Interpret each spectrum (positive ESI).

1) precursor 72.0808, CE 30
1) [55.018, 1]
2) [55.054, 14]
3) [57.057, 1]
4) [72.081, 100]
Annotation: The ion is C4H10N+. May be an in-source fragment. (p = 1.00). RT 1.2 min.
Peaks: 55.054 = C4H7+; 72.081 = precursor

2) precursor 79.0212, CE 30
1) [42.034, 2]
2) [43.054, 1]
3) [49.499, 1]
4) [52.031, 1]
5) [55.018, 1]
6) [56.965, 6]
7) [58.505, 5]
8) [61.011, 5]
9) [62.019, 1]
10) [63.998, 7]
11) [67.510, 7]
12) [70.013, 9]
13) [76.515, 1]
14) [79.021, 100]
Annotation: [M+H]+ of C2H6OS, probably Dimethyl sulfoxide, C[S+](C)[O-]. RT 1.2 min.

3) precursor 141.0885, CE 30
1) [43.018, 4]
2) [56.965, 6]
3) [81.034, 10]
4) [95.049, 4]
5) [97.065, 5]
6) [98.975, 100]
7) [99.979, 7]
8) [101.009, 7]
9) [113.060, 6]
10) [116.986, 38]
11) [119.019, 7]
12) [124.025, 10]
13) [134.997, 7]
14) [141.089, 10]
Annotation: By mass alone: 81.034 C5H5O+. The spectrum may be mixed. RT 1.2 min.

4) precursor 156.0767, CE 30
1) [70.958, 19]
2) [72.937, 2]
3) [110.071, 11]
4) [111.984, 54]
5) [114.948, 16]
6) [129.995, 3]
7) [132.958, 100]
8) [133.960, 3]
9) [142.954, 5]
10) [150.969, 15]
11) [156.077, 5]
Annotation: Likely inorganic or metal-containing ion. (p = 0.80) The spectrum may be mixed. RT 1.4 min.

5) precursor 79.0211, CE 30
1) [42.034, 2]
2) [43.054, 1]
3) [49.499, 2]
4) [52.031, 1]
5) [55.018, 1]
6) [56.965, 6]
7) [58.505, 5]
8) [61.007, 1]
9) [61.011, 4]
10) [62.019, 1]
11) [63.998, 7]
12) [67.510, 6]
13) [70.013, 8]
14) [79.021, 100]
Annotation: [M+H]+ of C2H6OS, probably Dimethyl sulfoxide, C[S+](C)[O-]. RT 1.1 min.

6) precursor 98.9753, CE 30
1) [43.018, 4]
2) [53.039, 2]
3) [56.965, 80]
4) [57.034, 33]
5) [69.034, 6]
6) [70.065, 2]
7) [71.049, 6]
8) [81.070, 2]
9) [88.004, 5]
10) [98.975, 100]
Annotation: Precursor loses C2H2O to 56.965. The spectrum may be mixed. RT 1.2 min.

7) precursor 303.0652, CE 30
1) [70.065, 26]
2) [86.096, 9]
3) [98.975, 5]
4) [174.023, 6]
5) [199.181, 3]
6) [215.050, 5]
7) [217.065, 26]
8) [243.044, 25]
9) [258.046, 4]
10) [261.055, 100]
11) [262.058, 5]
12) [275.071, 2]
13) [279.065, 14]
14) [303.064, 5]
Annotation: Precursor loses C2H2O to 261.055, C2H4O2 to 243.044, C3H2O3 to 217.065. By mass alone: 86.096 C5H12N+, 70.065 C4H8N+. Commonly read as 70.065 (proline immonium), though other structures fit. RT 1.0 min.

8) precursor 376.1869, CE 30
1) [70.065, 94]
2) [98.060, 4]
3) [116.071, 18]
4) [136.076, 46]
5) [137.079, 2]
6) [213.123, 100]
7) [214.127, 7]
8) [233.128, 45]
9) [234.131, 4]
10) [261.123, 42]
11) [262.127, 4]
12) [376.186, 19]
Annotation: [M+H]+ of C19H25N3O5; probably Tyr-Pro-Pro, NC(Cc1ccc(O)cc1)C(=O)N1CCCC1C(=O)N1CCCC1C(=O)O or a near isomer. Likely class: Polypeptides. (p = 0.75). RT 1.4 min.
Peaks: 70.065 = C4H8N+; 116.071 = C5H10NO2+; 136.076 = C8H10NO+; 213.123 = C10H17N2O3+; 233.128 = C13H17N2O2+; 261.123 = C14H17N2O3+; 376.186 = precursor
Candidates for C19H25N3O5 [M+H]+, with the chance of each: 0.75 Tyr-Pro-Pro, NC(Cc1ccc(O)cc1)C(=O)N1CCCC1C(=O)N1CCCC1C(=O)O; 0.25 something else

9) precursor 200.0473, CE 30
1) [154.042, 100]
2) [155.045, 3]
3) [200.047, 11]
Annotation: [M+H]+ of C9H10ClNO2, probably Fenclonine, NC(Cc1ccc(Cl)cc1)C(=O)O. (p = 0.87). RT 1.0 min.
Peaks: 154.042 = C8H9ClN+; 200.047 = precursor
Candidates for C9H10ClNO2 [M+H]+, with the chance of each: 0.87 Fenclonine, NC(Cc1ccc(Cl)cc1)C(=O)O; 0.13 something else

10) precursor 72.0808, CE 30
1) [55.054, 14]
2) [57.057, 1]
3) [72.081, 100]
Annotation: The ion is C4H10N+. May be an in-source fragment. (p = 1.00). RT 1.1 min.
Peaks: 55.054 = C4H7+; 72.081 = precursor

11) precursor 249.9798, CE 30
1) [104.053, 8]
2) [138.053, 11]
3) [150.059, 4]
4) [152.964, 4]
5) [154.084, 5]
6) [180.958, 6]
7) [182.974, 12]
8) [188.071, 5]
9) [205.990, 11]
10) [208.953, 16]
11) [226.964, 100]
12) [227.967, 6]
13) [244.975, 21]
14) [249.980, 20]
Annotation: Likely metal adduct ion. (p = 0.53). RT 1.1 min.

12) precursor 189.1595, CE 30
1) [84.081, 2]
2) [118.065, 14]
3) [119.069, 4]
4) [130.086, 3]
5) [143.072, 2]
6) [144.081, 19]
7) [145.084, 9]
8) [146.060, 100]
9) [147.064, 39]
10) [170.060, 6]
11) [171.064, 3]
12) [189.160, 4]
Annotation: The ion is C9H21N2O2+. A better scan would help confirm this. Much of the strong signal is not assigned to this ion. The spectrum may be mixed. RT 1.0 min.

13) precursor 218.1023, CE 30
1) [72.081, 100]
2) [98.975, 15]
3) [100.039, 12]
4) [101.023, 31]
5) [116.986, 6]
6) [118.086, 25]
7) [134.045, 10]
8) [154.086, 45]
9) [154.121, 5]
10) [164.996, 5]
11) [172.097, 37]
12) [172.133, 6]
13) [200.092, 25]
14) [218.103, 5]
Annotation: [M+H]+ of C9H15NO5, probably 2-(3-carboxypropanoylamino)-3-methylbutanoic acid, CC(C)C(NC(=O)CCC(=O)O)C(=O)O. Likely class: Carboxylic acids and derivatives. (p = 0.71). RT 1.2 min.
Peaks: 72.081 = C4H10N+ valine immonium; 100.039 = C4H6NO2+; 101.023 = C4H5O3+; 118.086 = C5H12NO2+; 134.045 = C4H8NO4+; 154.086 = C8H12NO2+; 172.097 = C8H14NO3+; 200.092 = C9H14NO4+; 218.103 = precursor
Candidates for C9H15NO5 [M+H]+, with the chance of each: 0.71 2-(3-carboxypropanoylamino)-3-methylbutanoic acid, CC(C)C(NC(=O)CCC(=O)O)C(=O)O; 0.29 something else

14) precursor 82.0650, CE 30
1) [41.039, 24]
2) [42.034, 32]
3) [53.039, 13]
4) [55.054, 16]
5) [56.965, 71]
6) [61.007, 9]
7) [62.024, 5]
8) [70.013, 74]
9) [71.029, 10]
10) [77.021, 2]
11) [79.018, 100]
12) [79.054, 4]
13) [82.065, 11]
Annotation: Ion formula probably C5H8N+. The call may need more than this one scan. Much of the strong signal is not assigned to this ion. The spectrum may be mixed. RT 1.3 min.

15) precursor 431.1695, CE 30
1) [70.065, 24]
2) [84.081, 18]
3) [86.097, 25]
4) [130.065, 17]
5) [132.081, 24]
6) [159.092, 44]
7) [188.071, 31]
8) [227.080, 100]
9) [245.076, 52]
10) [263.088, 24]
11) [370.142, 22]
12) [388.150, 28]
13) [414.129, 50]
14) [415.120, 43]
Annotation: The ion is C22H24N4NaO4+. Another ion of the same compound would help confirm this. (p = 0.94). RT 1.0 min.
Peaks: 70.065 = C4H8N+; 84.081 = C5H10N+; 86.097 = C5H12N+; 130.065 = C9H8N+; 132.081 = C9H10N+; 159.092 = C10H11N2+; 188.071 = C11H10NO2+; 263.088 = C10H14N3NaO4+•; 388.150 = C20H21N4NaO3+•

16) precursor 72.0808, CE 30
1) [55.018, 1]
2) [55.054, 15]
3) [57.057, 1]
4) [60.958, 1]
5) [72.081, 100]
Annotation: The ion is C4H10N+. (p = 1.00). RT 1.4 min.
Peaks: 55.054 = C4H7+; 72.081 = precursor

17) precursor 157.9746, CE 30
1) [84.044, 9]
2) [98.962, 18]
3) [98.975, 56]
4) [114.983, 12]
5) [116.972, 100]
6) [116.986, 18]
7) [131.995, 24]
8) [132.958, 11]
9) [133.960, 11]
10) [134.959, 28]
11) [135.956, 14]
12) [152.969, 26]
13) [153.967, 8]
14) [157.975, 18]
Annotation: Likely inorganic or metal-containing ion. (p = 0.80) The spectrum may be mixed. RT 1.4 min.

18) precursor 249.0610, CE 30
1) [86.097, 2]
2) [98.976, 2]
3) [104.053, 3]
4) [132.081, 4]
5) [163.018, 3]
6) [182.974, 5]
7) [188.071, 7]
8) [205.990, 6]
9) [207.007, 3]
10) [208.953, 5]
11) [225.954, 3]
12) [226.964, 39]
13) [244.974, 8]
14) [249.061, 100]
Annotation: Unassigned. RT 1.1 min.

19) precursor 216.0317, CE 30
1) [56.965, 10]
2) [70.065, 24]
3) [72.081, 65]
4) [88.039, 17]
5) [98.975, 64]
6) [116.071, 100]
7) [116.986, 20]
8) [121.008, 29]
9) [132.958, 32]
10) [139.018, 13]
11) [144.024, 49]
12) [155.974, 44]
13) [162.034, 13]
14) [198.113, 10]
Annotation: By mass alone: 88.039 C3H6NO2+, 70.065 C4H8N+. Commonly read as 70.065 (proline immonium), though other structures fit. RT 1.1 min.

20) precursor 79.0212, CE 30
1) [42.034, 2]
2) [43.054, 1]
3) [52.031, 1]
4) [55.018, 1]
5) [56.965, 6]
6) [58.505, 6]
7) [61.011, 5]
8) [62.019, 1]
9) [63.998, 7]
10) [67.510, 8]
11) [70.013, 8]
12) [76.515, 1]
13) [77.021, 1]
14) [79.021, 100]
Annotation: [M+H]+ of C2H6OS, probably Dimethyl sulfoxide, C[S+](C)[O-]. RT 1.4 min.

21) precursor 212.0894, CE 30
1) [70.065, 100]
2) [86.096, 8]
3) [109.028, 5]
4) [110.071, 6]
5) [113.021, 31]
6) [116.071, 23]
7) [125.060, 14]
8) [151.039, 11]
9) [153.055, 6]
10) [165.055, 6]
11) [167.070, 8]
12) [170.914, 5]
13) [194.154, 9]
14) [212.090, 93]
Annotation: Tentatively N-Lactoyl-valine (N-Lac-Val), CC(O)C(=O)NC(C(=O)O)C(C)C or a related isomer (C8H15NO4, [M+Na]+). Likely class: Carboxylic acids and derivatives. (p = 0.54). RT 1.3 min.
Peaks: 70.065 = C4H8N+; 86.096 = C5H12N+; 109.028 = C6H5O2+; 113.021 = C3H6NaO3+; 116.071 = C5H10NO2+; 125.060 = C7H9O2+; 153.055 = C8H9O3+; 212.090 = precursor
Candidates for C8H15NO4 [M+Na]+, with the chance of each: 0.46 N-Lactoyl-valine (N-Lac-Val), CC(O)C(=O)NC(C(=O)O)C(C)C; 0.03 CCCC(NC(=O)C(C)O)C(=O)O (in silico); 0.51 something else

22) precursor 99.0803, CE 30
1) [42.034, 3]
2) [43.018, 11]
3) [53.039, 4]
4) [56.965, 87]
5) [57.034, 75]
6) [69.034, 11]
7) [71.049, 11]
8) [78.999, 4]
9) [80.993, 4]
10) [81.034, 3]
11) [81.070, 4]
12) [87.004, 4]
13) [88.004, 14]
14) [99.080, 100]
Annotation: Likely formula C6H10O ([M+H]+, ion C6H11O+). (p = 0.76) The spectrum may be mixed. RT 1.2 min.
Peaks: 43.018 = C2H3O+; 53.039 = C4H5+; 57.034 = C3H5O+; 69.034 = C4H5O+; 71.049 = C4H7O+; 81.070 = C6H9+; 99.080 = precursor

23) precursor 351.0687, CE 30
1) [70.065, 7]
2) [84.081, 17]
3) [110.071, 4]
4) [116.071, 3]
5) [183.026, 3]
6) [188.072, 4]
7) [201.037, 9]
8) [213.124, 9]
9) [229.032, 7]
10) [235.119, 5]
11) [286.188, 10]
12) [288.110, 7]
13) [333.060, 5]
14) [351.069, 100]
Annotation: By mass alone: 116.071 C5H10NO2+, 110.071 C5H8N3+, 84.081 C5H10N+, 70.065 C4H8N+. Commonly read as 110.071 (histidine immonium), 84.081 (lysine or pipecolate immonium), 70.065 (proline immonium), though other structures fit. RT 1.1 min.

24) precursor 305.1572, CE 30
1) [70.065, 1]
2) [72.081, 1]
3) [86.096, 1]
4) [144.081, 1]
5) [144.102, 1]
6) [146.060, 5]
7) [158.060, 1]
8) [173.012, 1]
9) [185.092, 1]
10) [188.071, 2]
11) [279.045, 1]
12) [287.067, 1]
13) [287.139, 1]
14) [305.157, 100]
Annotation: By mass alone: 144.102 C7H14NO2+, 86.096 C5H12N+, 72.081 C4H10N+, 70.065 C4H8N+. Commonly read as 86.096 (leucine or isoleucine immonium), though other structures fit. RT 1.2 min.

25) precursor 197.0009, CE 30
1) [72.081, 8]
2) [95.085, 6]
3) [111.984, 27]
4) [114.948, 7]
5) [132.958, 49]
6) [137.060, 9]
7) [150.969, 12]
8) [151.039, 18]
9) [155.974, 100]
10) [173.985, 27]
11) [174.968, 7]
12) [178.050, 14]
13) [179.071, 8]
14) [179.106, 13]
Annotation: Likely metal adduct ion. (p = 0.75). RT 1.4 min.

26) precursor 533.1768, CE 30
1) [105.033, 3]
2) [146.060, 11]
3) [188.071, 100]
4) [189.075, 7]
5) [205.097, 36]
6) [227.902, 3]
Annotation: Candidate ion formulas, none certain: C25H29N2O11+ (93% of fragment height); C26H33N2O6S2+ (93% of fragment height); C17H33N4O13S+ (93% of fragment height). Under C25H29N2O11+: fragments: 205.097 C11H13N2O2+, 188.071 C11H10NO2+, 146.060 C9H8NO+. RT 1.1 min.

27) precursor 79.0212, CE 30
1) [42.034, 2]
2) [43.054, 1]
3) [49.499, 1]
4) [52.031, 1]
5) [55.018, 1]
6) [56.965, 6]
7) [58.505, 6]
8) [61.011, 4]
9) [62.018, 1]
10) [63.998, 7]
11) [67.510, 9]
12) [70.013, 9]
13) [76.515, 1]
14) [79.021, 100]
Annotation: [M+H]+ of C2H6OS, probably Dimethyl sulfoxide, C[S+](C)[O-]. RT 1.3 min.

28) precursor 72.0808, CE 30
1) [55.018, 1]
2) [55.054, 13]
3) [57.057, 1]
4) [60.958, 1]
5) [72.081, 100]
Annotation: The ion is C4H10N+. May be an in-source fragment. (p = 1.00). RT 1.3 min.
Peaks: 55.054 = C4H7+; 72.081 = precursor

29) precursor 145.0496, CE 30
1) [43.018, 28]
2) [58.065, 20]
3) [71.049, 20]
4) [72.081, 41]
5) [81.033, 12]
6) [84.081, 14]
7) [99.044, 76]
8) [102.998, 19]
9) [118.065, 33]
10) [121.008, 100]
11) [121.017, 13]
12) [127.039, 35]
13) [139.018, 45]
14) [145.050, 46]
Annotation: Precursor loses H2O to 127.039, CH2O2 to 99.044. By mass alone: 127.039 C6H7O3+, 99.044 C5H7O2+, 81.033 C5H5O+, 71.049 C4H7O+, 43.018 C2H3O+. The spectrum may be mixed. RT 1.3 min.

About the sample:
Sample origin: Medicago sativa (alfalfa silage)
Mass spectrometer: Thermo Orbitrap Exploris 120
Sample metadata: material: alfalfa silage; treatment: Lactiplantibacillus plantarum BX62 inoculation; method: positive mode; factor: BX62 inoculation; sample source: BX62 Silage
Data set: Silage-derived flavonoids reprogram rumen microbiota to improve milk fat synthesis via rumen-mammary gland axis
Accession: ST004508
